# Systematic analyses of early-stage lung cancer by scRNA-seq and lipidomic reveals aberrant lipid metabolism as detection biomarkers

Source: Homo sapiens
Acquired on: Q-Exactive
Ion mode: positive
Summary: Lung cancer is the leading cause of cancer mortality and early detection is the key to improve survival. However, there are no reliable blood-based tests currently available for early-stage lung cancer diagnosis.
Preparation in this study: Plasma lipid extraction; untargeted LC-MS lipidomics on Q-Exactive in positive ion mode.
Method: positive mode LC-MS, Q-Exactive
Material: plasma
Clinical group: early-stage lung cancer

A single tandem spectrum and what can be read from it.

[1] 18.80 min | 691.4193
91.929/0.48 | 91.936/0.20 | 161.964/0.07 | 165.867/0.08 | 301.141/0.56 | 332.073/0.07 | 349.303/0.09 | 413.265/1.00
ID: Likely formula C40H60O8 ([M+Na]+, ion C40H60NaO8+). A better scan would help confirm this. Estimated probability 0.71.
Annotated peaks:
- 413.265 C24H38NaO4+
- 301.141 C16H22NaO4+
Ranked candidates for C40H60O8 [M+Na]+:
- CCC(C)C(=O)c1c(O)c(CC=C(C)C)c(O)c(C(CCCCC(C)C)c2c(O)c(CC=C(C)C)c(O)c(C(O)C(C)CC)c2O)c1O (in silico) (0.13)
- none of these (0.87)
